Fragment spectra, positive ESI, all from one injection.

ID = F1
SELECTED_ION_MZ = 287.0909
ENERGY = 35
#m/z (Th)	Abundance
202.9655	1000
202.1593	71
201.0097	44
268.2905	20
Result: Ion formula C16H15O5+; adduct and structure open. This scan alone may not settle the call. Some main peaks are unassigned, so the spectrum may be mixed. RT = 78.2 min

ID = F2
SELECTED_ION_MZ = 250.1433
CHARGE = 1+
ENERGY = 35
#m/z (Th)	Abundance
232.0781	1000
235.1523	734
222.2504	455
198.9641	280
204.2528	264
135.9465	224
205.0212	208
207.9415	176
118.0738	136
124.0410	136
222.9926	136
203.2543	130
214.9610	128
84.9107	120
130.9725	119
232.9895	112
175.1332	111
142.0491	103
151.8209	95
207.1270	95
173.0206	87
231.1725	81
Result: Ion formula probably C14H20NO3+. This scan alone may not settle the call. Some main peaks are unassigned, so the spectrum may be mixed. RT = 78.2 min

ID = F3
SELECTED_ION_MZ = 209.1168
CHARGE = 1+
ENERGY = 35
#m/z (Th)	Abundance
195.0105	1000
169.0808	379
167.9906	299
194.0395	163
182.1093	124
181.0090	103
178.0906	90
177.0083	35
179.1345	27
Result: Ion formula C12H17O3+; adduct and structure open. This scan alone may not settle the call. Some main peaks are unassigned, so the spectrum may be mixed. RT = 78.2 min

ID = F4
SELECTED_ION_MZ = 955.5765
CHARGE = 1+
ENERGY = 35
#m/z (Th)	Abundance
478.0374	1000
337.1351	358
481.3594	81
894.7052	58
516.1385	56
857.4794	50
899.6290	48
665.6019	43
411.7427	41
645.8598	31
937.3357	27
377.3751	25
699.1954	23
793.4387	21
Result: Ion formula probably C46H89N2O14P2+. This ion alone may not settle the call. RT = 78.2 min

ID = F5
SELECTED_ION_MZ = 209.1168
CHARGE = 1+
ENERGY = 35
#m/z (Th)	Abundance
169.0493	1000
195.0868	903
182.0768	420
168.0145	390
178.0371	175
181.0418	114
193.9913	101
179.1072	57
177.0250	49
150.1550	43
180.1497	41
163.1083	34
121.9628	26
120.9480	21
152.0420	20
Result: Ion formula C12H17O3+; adduct and structure open. This scan alone may not settle the call. Some main peaks are unassigned, so the spectrum may be mixed. RT = 78.2 min

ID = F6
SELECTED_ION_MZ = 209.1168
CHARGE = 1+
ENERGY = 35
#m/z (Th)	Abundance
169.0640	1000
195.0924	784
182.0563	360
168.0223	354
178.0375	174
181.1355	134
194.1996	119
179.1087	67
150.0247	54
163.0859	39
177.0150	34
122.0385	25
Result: Ion formula C12H17O3+; adduct and structure open. This scan alone may not settle the call. Some main peaks are unassigned, so the spectrum may be mixed. RT = 78.3 min

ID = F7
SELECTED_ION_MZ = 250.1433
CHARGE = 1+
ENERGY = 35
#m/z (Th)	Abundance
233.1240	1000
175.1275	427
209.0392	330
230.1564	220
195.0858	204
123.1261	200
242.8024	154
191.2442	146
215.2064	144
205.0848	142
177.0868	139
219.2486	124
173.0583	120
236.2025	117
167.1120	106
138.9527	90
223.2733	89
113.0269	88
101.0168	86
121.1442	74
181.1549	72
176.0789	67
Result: Ion formula probably C14H20NO3+. This scan alone may not settle the call. Some main peaks are unassigned, so the spectrum may be mixed. RT = 78.3 min

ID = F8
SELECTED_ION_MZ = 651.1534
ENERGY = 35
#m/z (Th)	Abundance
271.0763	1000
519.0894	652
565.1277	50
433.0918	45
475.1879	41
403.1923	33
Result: Ion formula C29H31O17+; adduct and structure open. This scan alone may not settle the call. RT = 78.3 min.
Peak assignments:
271.0763 C19H11O2+

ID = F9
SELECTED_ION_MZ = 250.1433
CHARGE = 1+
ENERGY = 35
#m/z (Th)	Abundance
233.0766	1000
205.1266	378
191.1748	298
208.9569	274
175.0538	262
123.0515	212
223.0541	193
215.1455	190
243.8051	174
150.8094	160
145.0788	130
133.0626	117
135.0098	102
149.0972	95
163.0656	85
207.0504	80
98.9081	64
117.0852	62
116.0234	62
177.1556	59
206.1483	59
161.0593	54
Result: Ion formula probably C14H20NO3+. Some main peaks are unassigned, so the spectrum may be mixed. RT = 78.3 min

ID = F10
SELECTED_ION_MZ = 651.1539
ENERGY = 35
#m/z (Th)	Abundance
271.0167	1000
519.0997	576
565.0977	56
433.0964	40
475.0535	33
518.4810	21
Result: Ion formula C29H31O17+; adduct and structure open. This scan alone may not settle the call. RT = 78.3 min

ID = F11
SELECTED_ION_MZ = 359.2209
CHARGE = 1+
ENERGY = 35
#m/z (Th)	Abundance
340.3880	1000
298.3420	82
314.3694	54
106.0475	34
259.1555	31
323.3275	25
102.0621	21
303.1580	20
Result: Ion formula C22H31O4+; adduct and structure open. This scan alone may not settle the call. Some main peaks are unassigned, so the spectrum may be mixed. RT = 78.4 min

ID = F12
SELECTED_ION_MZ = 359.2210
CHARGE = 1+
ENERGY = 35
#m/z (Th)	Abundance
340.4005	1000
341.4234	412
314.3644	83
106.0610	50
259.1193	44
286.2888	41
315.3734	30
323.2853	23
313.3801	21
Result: Ion formula C22H31O4+; adduct and structure open. This scan alone may not settle the call. Some main peaks are unassigned, so the spectrum may be mixed. RT = 78.4 min

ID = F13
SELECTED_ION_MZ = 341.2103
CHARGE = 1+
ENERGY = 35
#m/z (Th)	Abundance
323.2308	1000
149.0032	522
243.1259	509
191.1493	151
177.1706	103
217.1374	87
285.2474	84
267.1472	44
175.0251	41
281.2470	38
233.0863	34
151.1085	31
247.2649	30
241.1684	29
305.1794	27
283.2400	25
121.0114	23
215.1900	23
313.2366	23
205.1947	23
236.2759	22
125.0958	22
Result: Ion formula C22H29O3+; adduct and structure open. This scan alone may not settle the call. Some main peaks are unassigned, so the spectrum may be mixed. RT = 78.4 min

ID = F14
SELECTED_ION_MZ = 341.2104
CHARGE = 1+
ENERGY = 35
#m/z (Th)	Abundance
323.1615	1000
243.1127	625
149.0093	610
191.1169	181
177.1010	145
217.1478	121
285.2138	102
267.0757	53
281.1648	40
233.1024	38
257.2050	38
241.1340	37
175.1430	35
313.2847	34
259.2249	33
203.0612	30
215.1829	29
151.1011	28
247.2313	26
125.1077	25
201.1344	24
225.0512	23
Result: Ion formula C22H29O3+; adduct and structure open. This scan alone may not settle the call. Some main peaks are unassigned, so the spectrum may be mixed. RT = 78.4 min

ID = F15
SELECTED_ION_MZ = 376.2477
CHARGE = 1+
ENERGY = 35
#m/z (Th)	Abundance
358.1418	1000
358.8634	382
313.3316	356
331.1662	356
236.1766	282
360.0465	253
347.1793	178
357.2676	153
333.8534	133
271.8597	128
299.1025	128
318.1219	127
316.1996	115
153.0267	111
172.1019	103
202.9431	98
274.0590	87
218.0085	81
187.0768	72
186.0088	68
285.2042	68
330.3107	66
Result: Ion formula probably C22H34NO4+. Some main peaks are unassigned, so the spectrum may be mixed. RT = 78.5 min

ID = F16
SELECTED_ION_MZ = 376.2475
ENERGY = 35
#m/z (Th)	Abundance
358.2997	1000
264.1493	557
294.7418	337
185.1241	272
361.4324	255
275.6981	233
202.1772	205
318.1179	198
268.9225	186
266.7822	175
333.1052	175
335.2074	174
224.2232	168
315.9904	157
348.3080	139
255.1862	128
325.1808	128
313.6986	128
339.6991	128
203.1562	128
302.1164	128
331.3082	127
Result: Ion formula C22H34NO4+; adduct and structure open. This ion alone may not settle the call. Some main peaks are unassigned, so the spectrum may be mixed. RT = 78.5 min

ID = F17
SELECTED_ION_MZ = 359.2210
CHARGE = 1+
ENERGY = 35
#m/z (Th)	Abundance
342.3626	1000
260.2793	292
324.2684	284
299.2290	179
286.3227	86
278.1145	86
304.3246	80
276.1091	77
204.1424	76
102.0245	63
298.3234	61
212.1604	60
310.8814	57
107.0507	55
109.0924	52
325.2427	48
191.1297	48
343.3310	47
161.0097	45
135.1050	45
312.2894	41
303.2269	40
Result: Ion formula probably C22H31O4+. Some main peaks are unassigned, so the spectrum may be mixed. RT = 78.5 min

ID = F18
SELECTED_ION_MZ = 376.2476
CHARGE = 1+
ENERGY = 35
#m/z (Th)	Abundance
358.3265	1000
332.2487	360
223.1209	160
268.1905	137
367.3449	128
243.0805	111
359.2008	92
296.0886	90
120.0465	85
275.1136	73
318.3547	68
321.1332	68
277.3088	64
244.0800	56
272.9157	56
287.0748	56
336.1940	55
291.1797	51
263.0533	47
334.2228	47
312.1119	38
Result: Ion formula C22H34NO4+; adduct and structure open. This ion alone may not settle the call. Some main peaks are unassigned, so the spectrum may be mixed. RT = 78.5 min

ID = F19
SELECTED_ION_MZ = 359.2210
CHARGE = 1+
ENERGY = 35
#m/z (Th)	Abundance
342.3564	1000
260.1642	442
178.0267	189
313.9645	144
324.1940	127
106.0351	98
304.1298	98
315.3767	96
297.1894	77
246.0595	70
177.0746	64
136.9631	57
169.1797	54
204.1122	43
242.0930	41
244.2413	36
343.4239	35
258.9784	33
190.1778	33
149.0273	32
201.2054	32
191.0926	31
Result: Ion formula probably C22H31O4+. Some main peaks are unassigned, so the spectrum may be mixed. RT = 78.5 min

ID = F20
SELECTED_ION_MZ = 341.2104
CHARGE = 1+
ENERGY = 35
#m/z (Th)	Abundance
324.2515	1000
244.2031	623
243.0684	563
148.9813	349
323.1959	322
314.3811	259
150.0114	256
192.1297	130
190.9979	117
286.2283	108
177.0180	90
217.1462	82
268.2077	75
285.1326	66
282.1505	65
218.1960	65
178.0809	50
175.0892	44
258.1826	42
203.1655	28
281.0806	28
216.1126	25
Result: Ion formula C22H29O3+; adduct and structure open. This ion alone may not settle the call. Some main peaks are unassigned, so the spectrum may be mixed. RT = 78.5 min

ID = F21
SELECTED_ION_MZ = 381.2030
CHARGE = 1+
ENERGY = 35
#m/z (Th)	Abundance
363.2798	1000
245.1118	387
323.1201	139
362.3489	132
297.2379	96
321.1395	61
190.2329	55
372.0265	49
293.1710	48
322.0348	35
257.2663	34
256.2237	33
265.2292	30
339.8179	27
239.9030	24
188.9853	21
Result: Ion formula C22H30NaO4+; adduct and structure open. This ion alone may not settle the call. Some main peaks are unassigned, so the spectrum may be mixed. RT = 78.6 min

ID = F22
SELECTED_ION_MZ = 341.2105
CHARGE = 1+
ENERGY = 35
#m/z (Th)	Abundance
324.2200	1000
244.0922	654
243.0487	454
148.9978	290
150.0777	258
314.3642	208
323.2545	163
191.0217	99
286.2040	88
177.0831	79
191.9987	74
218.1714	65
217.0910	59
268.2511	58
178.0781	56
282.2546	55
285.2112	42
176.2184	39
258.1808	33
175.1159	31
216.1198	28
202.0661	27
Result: Ion formula C22H29O3+; adduct and structure open. This ion alone may not settle the call. Some main peaks are unassigned, so the spectrum may be mixed. RT = 78.6 min

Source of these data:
Listed for the study as a whole: Petroselinum crispum, blank sample
MS platform: LTQ-FT (Thermo Fisher Scientific)
Run details: tissue: shoot; cultivar: Paramount; treatment: greenhouse grown, 34S labeled; organism: Petroselinum crispum
Project: LC-MS analysis of parsley
Accession: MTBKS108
